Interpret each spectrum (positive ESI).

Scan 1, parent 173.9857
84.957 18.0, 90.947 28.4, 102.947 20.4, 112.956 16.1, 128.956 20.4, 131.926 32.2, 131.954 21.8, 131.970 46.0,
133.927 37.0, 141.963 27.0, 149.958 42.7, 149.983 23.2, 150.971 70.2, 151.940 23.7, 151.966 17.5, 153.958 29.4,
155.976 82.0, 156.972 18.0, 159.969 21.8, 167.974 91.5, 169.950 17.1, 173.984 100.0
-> Reads as inorganic or metal-containing ion. This scan alone may not settle the call. Retention time: 14.9 min.

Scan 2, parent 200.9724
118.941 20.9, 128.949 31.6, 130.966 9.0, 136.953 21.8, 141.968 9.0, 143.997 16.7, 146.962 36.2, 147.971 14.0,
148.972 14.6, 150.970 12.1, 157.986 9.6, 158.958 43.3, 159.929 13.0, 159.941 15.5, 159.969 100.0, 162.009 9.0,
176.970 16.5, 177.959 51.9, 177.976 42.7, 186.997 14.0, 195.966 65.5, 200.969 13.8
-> Reads as inorganic or metal-containing ion. Retention time: 14.8 min.

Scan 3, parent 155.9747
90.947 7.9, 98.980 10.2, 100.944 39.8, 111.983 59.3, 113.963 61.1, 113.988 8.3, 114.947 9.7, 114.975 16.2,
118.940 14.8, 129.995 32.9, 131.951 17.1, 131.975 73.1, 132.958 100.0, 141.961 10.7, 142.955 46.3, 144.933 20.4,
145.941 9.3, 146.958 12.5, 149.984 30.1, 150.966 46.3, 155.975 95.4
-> Reads as inorganic or metal-containing ion. Retention time: 14.9 min.

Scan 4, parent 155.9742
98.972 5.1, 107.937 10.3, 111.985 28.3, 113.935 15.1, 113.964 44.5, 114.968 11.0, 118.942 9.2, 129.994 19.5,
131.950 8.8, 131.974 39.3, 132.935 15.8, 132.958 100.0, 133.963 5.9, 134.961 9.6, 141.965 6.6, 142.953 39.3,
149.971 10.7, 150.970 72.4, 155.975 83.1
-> Reads as inorganic or metal-containing ion. Retention time: 14.9 min.

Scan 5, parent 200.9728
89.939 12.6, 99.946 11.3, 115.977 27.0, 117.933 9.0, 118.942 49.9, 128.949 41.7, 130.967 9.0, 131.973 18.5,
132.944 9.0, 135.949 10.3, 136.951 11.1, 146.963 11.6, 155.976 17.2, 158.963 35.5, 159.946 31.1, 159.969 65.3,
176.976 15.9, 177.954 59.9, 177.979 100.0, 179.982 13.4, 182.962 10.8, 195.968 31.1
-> Reads as inorganic or metal-containing ion. Retention time: 14.9 min.

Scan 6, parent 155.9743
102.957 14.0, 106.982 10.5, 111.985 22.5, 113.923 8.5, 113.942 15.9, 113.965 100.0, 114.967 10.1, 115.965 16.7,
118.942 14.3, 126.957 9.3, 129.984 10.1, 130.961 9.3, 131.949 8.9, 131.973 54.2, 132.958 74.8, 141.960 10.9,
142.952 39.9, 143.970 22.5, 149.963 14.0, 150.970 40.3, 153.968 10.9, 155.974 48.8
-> Reads as inorganic or metal-containing ion. Retention time: 14.8 min.

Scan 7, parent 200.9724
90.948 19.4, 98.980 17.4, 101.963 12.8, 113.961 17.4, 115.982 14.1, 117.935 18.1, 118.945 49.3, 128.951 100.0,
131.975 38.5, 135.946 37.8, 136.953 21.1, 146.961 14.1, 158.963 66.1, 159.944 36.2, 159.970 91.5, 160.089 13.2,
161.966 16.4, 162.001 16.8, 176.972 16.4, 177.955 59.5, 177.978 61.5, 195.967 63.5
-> Best ion formula, uncertain: C9H3ClNaO2+. This scan alone may not settle the call. Much of the strong signal is not assigned to this ion. Retention time: 14.8 min.

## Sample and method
Species: Citrus sinensis
MS platform: maXis 4G
Preparation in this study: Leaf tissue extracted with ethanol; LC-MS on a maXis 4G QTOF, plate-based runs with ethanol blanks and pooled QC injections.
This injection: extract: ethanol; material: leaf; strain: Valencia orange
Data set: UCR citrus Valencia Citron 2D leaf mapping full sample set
